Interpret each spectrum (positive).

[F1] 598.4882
m/z 71.0852; 16 C5H11+ | 85.1008; 22 C6H13+ | 87.0439; 9 C4H7O2+ | 89.0591; 100 | 92.9950; 6 | 93.0696; 7 C7H9+ | 95.0852; 7 C7H11+ | 97.1006; 10 C7H13+ | 117.0904; 10 C6H13O2+ | 121.1008; 8 C9H13+ | 133.0854; 89 | 133.1008; 16 C10H13+ | 144.1022; 11 | 149.0958; 10 C10H13O+ | 177.1116; 21 | 204.1084; 6 | 211.2395; 6 | 220.9415; 10 | 221.1527; 6 C14H21O2+ | 249.8222; 6 | 254.1582; 6 C10H24NO6+ | 348.1626; 6.
Annotation: [M+NH4]+ of C31H64O9; a weak lead is CCCCCCCCCCCCCCCOCCOCCOCCOCCOCCOCCOCCOCCO or something close to it. It comes off at 11.0 min.
Chance of each structure for C31H64O9 [M+NH4]+: CCCCCCCCCCCCCCCOCCOCCOCCOCCOCCOCCOCCOCCO, p=63%; CCCCCCCCCCCCCOCC(C)OCC(C)OCCOCCOCCOCCOCCOCCO, p=4%; not listed, p=33%

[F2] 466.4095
m/z 57.0695; 7 C4H9+ | 71.0851; 17 C5H11+ | 73.0644; 3 | 83.0851; 5 C6H11+ | 85.1006; 18 C6H13+ | 89.0591; 100 | 97.1006; 5 C7H13+ | 99.1162; 3 | 107.0697; 11 C4H11O3+ | 111.1162; 3 | 113.1319; 2 | 117.0903; 3 | 130.0858; 9 | 133.0853; 93 | 151.0958; 13 C6H15O4+ | 177.1117; 17 | 195.1220; 8 C8H19O5+ | 239.1480; 30 C10H23O6+ | 449.3826; 4.
Annotation: [M+NH4]+ of C25H52O6; a weak lead is CCCCCCCCCCCCCCCOCCOCCOCCOCCOCCO or something close to it. Class: Organooxygen compounds. It comes off at 11.0 min.
Chance of each structure for C25H52O6 [M+NH4]+: CCCCCCCCCCCCCCCOCCOCCOCCOCCOCCO, p=52%; not listed, p=48%

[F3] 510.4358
m/z 57.0316; 5 | 60.9436; 5 | 61.9815; 5 | 62.0580; 5 | 71.0850; 23 C5H11+ | 85.1013; 17 C6H13+ | 89.0591; 100 | 107.0704; 13 C4H11O3+ | 109.0424; 5 | 109.1008; 6 C8H13+ | 117.0909; 6 C6H13O2+ | 119.8910; 5 | 133.0852; 84 | 177.1107; 22 | 180.8479; 6 | 185.1557; 5 | 235.8833; 5 | 239.1492; 6 | 283.1754; 11 | 297.8276; 7 | 425.3905; 6.
Annotation: [M+NH4]+ of C27H56O7; a weak lead is CCCCCCCCCCCCCCCOCCOCCOCCOCCOCCOCCO or something close to it. Class: Organooxygen compounds. It comes off at 11.0 min.
Chance of each structure for C27H56O7 [M+NH4]+: CCCCCCCCCCCCCCCOCCOCCOCCOCCOCCOCCO, p=62%; not listed, p=38%

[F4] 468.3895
m/z 57.0694; 9 C4H9+ | 71.0851; 17 C5H11+ | 73.0643; 3 | 85.1006; 17 C6H13+ | 87.0435; 3 | 89.0592; 100 | 97.1006; 4 | 99.1161; 4 | 107.0697; 10 C4H11O3+ | 111.1163; 4 C8H15+ | 113.1320; 3 | 117.0905; 4 C6H13O2+ | 130.0857; 8 | 133.0853; 89 | 151.0958; 4 | 169.1947; 4 | 177.1114; 26 | 195.1218; 5 C8H19O5+ | 239.1488; 5 | 257.2465; 4 C16H33O2+ | 283.1740; 13 C12H27O7+ | 451.3643; 3.
Annotation: [M+NH4]+ of C24H50O7; a weak lead is Hexaethylene glycol monododecyl ether, CCCCCCCCCCCCOCCOCCOCCOCCOCCOCCO or something close to it. Class: Organooxygen compounds. It comes off at 11.1 min.
Chance of each structure for C24H50O7 [M+NH4]+: Hexaethylene glycol monododecyl ether, CCCCCCCCCCCCOCCOCCOCCOCCOCCOCCO, p=56%; not listed, p=44%

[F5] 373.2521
m/z 60.0265; 2 | 95.0850; 3 C7H11+ | 105.0695; 2 C8H9+ | 109.1007; 6 C8H13+ | 121.1008; 2 C9H13+ | 123.1166; 3 C9H15+ | 135.1165; 5 C10H15+ | 149.1313; 3 C11H17+ | 203.1442; 2 | 207.1165; 2 C16H15+ | 233.1330; 3 | 247.1467; 9 C19H19+ | 261.1281; 3 | 266.8702; 2 | 285.1606; 2 | 303.1732; 3 C22H23O+ | 340.8338; 2 | 357.2231; 4 | 358.2275; 13 C26H30O+• | 359.9998; 3 | 369.2894; 3 | 373.2501; 100 C27H33O+ precursor.
Annotation: Tentative composition C27H33O+. This scan alone may not settle the call. It comes off at 11.3 min.

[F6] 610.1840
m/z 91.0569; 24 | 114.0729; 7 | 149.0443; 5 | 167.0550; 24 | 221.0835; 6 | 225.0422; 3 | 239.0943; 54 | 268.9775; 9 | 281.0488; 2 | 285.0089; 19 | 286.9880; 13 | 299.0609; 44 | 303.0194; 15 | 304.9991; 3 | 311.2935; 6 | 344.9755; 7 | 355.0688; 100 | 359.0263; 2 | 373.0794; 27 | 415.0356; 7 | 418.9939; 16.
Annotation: Reads as siloxane background ion. It comes off at 11.3 min.

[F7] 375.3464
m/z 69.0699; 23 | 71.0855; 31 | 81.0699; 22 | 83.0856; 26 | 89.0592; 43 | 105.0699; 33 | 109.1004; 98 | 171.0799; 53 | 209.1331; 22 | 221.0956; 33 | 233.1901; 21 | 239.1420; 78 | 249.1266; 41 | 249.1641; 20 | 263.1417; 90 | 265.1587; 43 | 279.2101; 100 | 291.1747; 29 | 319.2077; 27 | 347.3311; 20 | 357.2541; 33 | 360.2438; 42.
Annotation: Ion formula C22H47O4+; adduct and structure open. This scan alone may not settle the call. It comes off at 11.3 min.

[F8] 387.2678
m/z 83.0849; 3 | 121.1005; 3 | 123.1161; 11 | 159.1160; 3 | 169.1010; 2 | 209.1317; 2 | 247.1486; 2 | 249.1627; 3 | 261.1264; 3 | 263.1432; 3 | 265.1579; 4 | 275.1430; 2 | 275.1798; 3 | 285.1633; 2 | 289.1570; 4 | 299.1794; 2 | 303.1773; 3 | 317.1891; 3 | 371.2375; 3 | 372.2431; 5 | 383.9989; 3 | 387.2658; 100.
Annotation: Tentative formulas, best first: C28H35O+ 0.50. Assuming C28H35O+: fragments: 317.1891 C23H25O+, 289.1570 C21H21O+, 285.1633 C22H21+, 265.1579 C19H21O+, 261.1264 C19H17O+, 249.1627 C19H21+, 209.1317 C16H17+, 169.1010 C13H13+, 159.1160 C12H15+, 123.1161 C9H15+, 121.1005 C9H13+, 83.0849 C6H11+. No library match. It comes off at 11.4 min.

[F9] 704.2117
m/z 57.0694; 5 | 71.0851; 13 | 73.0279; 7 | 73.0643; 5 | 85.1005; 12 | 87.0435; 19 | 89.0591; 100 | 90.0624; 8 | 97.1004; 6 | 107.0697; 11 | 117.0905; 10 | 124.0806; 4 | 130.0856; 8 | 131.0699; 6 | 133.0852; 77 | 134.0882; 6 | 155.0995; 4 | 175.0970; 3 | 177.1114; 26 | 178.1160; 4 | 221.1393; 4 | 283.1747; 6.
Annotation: Fragments with one fitting formula: 133.0852 C6H13O3+, 131.0699 C6H11O3+, 130.0856 C6H12NO2+, 117.0905 C6H13O2+, 107.0697 C4H11O3+, 97.1004 C7H13+, 89.0591 C4H9O2+, 87.0435 C4H7O2+, 85.1005 C6H13+, 73.0643 C4H9O+, 73.0279 C3H5O2+, 71.0851 C5H11+, 57.0694 C4H9+. Commonly read as 133.0852 (polyethylene glycol unit), 89.0591 (polyethylene glycol unit), though other structures fit. Tentative formulas, best first: C40H34NO11+ 0.24. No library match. It comes off at 11.5 min.

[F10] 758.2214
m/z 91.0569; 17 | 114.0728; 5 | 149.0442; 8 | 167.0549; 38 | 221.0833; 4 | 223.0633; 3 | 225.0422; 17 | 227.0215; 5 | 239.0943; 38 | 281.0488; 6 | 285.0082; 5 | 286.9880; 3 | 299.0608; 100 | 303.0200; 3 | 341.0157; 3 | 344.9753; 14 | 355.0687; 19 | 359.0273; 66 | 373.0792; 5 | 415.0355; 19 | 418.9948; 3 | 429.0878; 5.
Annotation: Reads as siloxane background ion. It comes off at 11.7 min.

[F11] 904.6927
m/z 57.0697; 3 | 71.0851; 3 | 83.0851; 3 | 85.1006; 14 C6H13+ | 87.0435; 15 C4H7O2+ | 89.0591; 100 C4H9O2+ | 97.1007; 8 C7H13+ | 107.0696; 7 C4H11O3+ | 111.1164; 5 C8H15+ | 117.0903; 13 C6H13O2+ | 130.0859; 6 | 131.0696; 5 C6H11O3+ | 133.0853; 76 C6H13O3+ | 175.0960; 3 | 177.1116; 20 C8H17O4+ | 221.1380; 2.
Annotation: Ion C46H98NO15+, likely [M+NH4]+ of C46H94O15; structure open. Class: Organooxygen compounds. It comes off at 11.7 min.
Chance of each structure for C46H94O15 [M+NH4]+: CCCCCCCCCCCCCCCCCCOCCOCCOCCOCCOCCOCCOCCOCCOCCOCCOCCOCCOCCOCCO, p=48%; not listed, p=52%

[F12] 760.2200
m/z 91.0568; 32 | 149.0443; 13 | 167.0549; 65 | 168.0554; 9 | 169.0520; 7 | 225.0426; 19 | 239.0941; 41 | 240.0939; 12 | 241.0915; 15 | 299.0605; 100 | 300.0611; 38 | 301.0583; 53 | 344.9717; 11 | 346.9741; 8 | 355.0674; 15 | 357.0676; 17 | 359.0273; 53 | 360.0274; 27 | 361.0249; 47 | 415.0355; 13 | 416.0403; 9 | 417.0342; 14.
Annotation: Reads as siloxane background ion. It comes off at 11.7 min.

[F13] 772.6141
m/z 57.0694; 9 C4H9+ | 69.0692; 3 | 71.0851; 19 C5H11+ | 73.0642; 8 C4H9O+ | 83.0849; 5 C6H11+ | 85.1006; 20 C6H13+ | 87.0435; 11 C4H7O2+ | 89.0591; 100 C4H9O2+ | 97.1007; 7 C7H13+ | 99.1163; 4 | 107.0698; 10 C4H11O3+ | 111.1163; 6 C8H15+ | 117.0904; 10 C6H13O2+ | 125.1321; 2 | 127.1477; 3 | 130.0855; 9 | 131.0697; 6 C6H11O3+ | 133.0852; 86 C6H13O3+ | 151.0957; 3 | 175.0965; 3 | 177.1115; 22 C8H17O4+.
Annotation: [M+NH4]+ of C40H82O12; a weak lead is CCCCCCCCCCCCCCCCCCOCCOCCOCCOCCOCCOCCOCCOCCOCCOCCOCCO or something close to it. Class: Organooxygen compounds. It comes off at 11.7 min.
Chance of each structure for C40H82O12 [M+NH4]+: CCCCCCCCCCCCCCCCCCOCCOCCOCCOCCOCCOCCOCCOCCOCCOCCOCCO, p=57%; not listed, p=43%

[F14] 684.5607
m/z 57.0695; 9 C4H9+ | 71.0849; 17 C5H11+ | 76.9058; 2 | 83.0848; 6 C6H11+ | 85.1006; 17 C6H13+ | 87.0432; 6 C4H7O2+ | 87.9217; 2 | 89.0591; 100 | 97.1002; 8 C7H13+ | 107.0698; 12 C4H11O3+ | 111.1161; 4 C8H15+ | 117.0901; 8 C6H13O2+ | 125.1313; 4 | 130.0852; 11 | 133.0853; 83 | 151.0955; 3 | 177.1111; 23 | 261.0062; 2 | 359.0267; 4 | 411.3076; 5 | 425.3256; 5 | 537.4860; 6 C34H65O4+.
Annotation: [M+NH4]+ of C36H74O10; a weak lead is CCCCCCCCCCCCCCCCCCOCCOCCOCCOCCOCCOCCOCCOCCOCCO or something close to it. Class: Organooxygen compounds. It comes off at 11.8 min.
Chance of each structure for C36H74O10 [M+NH4]+: CCCCCCCCCCCCCCCCCCOCCOCCOCCOCCOCCOCCOCCOCCOCCO, p=53%; not listed, p=47%

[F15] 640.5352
m/z 57.0693; 8 C4H9+ | 71.0850; 19 C5H11+ | 73.0643; 6 C4H9O+ | 85.1005; 13 C6H13+ | 87.0431; 5 C4H7O2+ | 89.0592; 100 | 97.1003; 14 C7H13+ | 99.1157; 5 C7H15+ | 107.0694; 13 C4H11O3+ | 111.1173; 7 | 117.0899; 9 C6H13O2+ | 130.0850; 7 | 133.0854; 99 | 149.8726; 4 | 177.1119; 21 | 330.1331; 4 | 363.0776; 8 | 372.9877; 5 | 390.2933; 4 | 419.1488; 5 | 477.1635; 6 | 539.2217; 5.
Annotation: [M+NH4]+ of C34H70O9; a weak lead is CCCCCCCCCCCCCCCCCCOCCOCCOCCOCCOCCOCCOCCOCCO or something close to it. Class: Organooxygen compounds. It comes off at 11.8 min.
Chance of each structure for C34H70O9 [M+NH4]+: CCCCCCCCCCCCCCCCCCOCCOCCOCCOCCOCCOCCOCCOCCO, p=59%; not listed, p=41%

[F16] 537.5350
m/z 281.2940; 25 C18H37N2+ | 282.2780; 100 C18H36NO+ | 299.3044; 35 C18H39N2O+ | 327.0768; 5 | 397.1546; 15 | 467.2325; 20.
Annotation: Likely N-[2-(hexadecanoylamino)ethyl]hexadecanamide, CCCCCCCCCCCCCCCC(=O)NCCNC(=O)CCCCCCCCCCCCCCC or a close isomer (C34H68N2O2, [M+H]+). Class: Fatty Acyls. It comes off at 11.9 min.
Chance of each structure for C34H68N2O2 [M+H]+: N-[2-(hexadecanoylamino)ethyl]hexadecanamide, CCCCCCCCCCCCCCCC(=O)NCCNC(=O)CCCCCCCCCCCCCCC, p=71%; 2-hexyl-N-[2-(2-hexyldecanoylamino)ethyl]decanamide, CCCCCCCCC(CCCCCC)C(=O)NCCNC(=O)C(CCCCCC)CCCCCCCC, p=4%; not listed, p=25%

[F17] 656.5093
m/z 67.0541; 8 C5H7+ | 69.0698; 4 | 81.0699; 6 C6H9+ | 95.0855; 11 C7H11+ | 109.1004; 42 C8H13+ | 137.0955; 4 | 153.1266; 4 C10H17O+ | 155.1062; 17 C9H15O2+ | 159.1020; 4 | 168.0608; 6 | 173.1166; 38 C9H17O3+ | 173.1753; 4 | 239.2381; 7 | 265.0991; 4 | 383.2414; 77 C21H35O6+ | 397.3009; 7 | 428.9844; 4 | 453.3571; 6 | 467.3708; 100 C28H51O5+ | 481.3928; 7 | 544.1952; 5 | 600.2623; 8.
Annotation: Tentative composition C37H70NO8+. It comes off at 11.9 min.

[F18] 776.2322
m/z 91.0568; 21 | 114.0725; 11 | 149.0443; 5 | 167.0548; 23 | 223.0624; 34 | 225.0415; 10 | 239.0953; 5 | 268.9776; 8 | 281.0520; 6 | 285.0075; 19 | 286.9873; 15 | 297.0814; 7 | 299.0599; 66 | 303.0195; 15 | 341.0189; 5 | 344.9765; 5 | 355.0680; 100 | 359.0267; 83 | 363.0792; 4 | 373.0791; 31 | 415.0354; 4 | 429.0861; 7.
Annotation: Reads as siloxane background ion. It comes off at 12.0 min.

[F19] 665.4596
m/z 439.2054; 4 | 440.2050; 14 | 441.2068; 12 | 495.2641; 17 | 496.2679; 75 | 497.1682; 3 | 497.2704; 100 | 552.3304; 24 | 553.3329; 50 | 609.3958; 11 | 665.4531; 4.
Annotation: Tentative composition C42H64O4P+. The selected precursor is its M+2 isotope peak. It comes off at 12.0 min.

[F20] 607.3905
m/z 55.0295; 5 | 383.1397; 5 C22H24O4P+ | 439.2017; 31 C26H32O4P+ | 495.2641; 100 C30H40O4P+ | 551.3263; 14 C34H48O4P+.
Annotation: Ion C38H56O4P+, likely [M+H]+ of C38H55O4P; structure open. Class: Organic phosphoric acids and derivatives. It comes off at 12.1 min.
Chance of each structure for C38H55O4P [M+H]+: CC(C)(C)c1ccc(OP(=O)(Oc2ccc(C(C)(C)C)cc2C(C)(C)C)Oc2ccc(C(C)(C)C)cc2C(C)(C)C)cc1 (in silico), p=16%; (2-tert-butylphenyl) bis(2,4-ditert-butylphenyl) phosphate, CC(C)(C)c1ccc(OP(=O)(Oc2ccccc2C(C)(C)C)Oc2ccc(C(C)(C)C)cc2C(C)(C)C)c(C(C)(C)C)c1, p=4%; not listed, p=80%

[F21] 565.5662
m/z 281.2941; 26 C18H37N2+ | 282.2781; 97 C18H36NO+ | 299.3047; 28 C18H39N2O+ | 309.3250; 29 C20H41N2+ | 310.3094; 100 C20H40NO+ | 327.3361; 41 C20H43N2O+ | 545.0701; 2.
Annotation: Likely N-[2-(hexadecanoylamino)ethyl]octadecanamide, CCCCCCCCCCCCCCCCCC(=O)NCCNC(=O)CCCCCCCCCCCCCCC or a close isomer (C36H72N2O2, [M+H]+). Class: Fatty Acyls. It comes off at 12.3 min.
Chance of each structure for C36H72N2O2 [M+H]+: N-[2-(hexadecanoylamino)ethyl]octadecanamide, CCCCCCCCCCCCCCCCCC(=O)NCCNC(=O)CCCCCCCCCCCCCCC, p=73%; not listed, p=27%

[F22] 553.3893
m/z 142.9383; 3 | 263.1980; 5 | 313.1796; 100 C15H30NaO3S+ | 553.3831; 12 C30H58NaO5S+ precursor.
Annotation: Tentative composition C30H58NaO5S+. It comes off at 12.5 min.
Chance of each structure for C30H58O5S [M+Na]+: Didodecyl 3,3'-sulphinylbispropionate, CCCCCCCCCCCCOC(=O)CC[S+]([O-])CCC(=O)OCCCCCCCCCCCC, p=29%; not listed, p=71%

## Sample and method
Source given for the study: environmental samples
MS platform: LTQ Orbitrap Elite
Study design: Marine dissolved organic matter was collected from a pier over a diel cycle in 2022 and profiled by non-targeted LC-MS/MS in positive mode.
Setting: coastal pier, diel sampling
Method: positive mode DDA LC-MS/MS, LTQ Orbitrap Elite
Extract: PPL solid-phase extraction
Material: seawater dissolved organic matter
Title: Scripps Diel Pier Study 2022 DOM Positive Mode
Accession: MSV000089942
